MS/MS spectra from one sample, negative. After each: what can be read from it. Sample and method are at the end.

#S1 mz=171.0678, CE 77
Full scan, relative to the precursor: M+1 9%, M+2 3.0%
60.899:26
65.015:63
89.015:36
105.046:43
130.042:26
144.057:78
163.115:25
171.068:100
Ion C9H7N4-, likely [M-H]- of C9H8N4; structure open. This scan alone may not settle the call. Estimated probability 0.84. It comes off at 1178 s.
Peak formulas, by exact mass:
65.015 = C3HN2-
105.046 = C6H5N2- (loss of C3H2N2)
130.042 = C7H4N3- (loss of C2H3N)
144.057 = C8H6N3- (loss of HCN)
171.068 = C9H7N4- (precursor)

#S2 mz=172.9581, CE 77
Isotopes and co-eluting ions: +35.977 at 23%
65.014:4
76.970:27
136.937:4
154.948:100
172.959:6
Likely inorganic or metal-containing ion. This scan alone may not settle the call. Estimated probability 0.78. It comes off at 1178 s.

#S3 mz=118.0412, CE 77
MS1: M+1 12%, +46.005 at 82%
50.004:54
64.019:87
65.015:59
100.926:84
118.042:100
Ion C6H4N3-, likely [M-H]- of C6H5N3; structure open. Estimated probability 0.89. It comes off at 1178 s.
Structure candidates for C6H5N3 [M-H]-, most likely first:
Benzotriazole, c1ccc2n[nH]nc2c1: 0.08
1H-imidazo[4,5-b]pyridine, c1cnc2nc[nH]c2c1: 0.04
not listed: 0.88
Peak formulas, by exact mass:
50.004 = C3N- (loss of C3H4N2)
64.019 = C4H2N- (loss of C2H2N2)
65.015 = C3HN2- (loss of C3H3N)
118.042 = C6H4N3- (precursor)

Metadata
Organism: Escherichia coli
Acquired on: Thermo Orbitrap Exploris 240
Sample: dose: 4x MIC; material: bacterial cell pellet; time: 4 h; strain: clinical isolate
Study: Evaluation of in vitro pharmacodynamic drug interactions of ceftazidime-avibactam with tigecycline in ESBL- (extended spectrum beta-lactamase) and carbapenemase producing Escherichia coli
